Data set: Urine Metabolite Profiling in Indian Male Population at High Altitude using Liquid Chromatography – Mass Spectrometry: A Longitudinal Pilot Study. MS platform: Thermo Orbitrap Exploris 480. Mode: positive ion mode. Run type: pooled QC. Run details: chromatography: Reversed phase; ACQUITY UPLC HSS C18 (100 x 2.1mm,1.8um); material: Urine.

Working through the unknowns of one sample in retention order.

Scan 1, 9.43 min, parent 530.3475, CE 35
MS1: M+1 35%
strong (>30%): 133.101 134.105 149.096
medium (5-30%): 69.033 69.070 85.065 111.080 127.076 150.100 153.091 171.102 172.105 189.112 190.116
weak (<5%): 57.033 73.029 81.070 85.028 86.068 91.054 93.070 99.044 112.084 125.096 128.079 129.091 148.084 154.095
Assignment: C31H48NO6+; most likely C31H44O6 as [M+NH4]+. No structure assigned.
Peaks: 189.112 C9H17O4+; 171.102 C9H15O3+; 153.091 C9H13O2+; 149.096 C10H13O+; 133.101 C10H13+; 127.076 C7H11O2+; 125.096 C8H13O+; 111.080 C7H11O+; 91.054 C7H7+; 85.065 C5H9O+; 85.028 C4H5O2+; 69.070 C5H9+; 69.033 C4H5O+

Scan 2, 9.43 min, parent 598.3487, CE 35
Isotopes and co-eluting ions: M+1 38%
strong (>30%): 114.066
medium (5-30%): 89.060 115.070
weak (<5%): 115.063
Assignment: Low-mass fragments fit 114.066 C4H8N3O+, 89.060 C4H9O2+. Ranked ion formulas (unconfirmed): C33H48N3O7+ (score 0.33, explains 72%).

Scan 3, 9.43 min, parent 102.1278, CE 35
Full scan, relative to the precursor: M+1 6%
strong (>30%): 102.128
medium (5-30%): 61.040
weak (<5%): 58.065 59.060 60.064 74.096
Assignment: Ion formula C6H16N+; adduct and structure open.
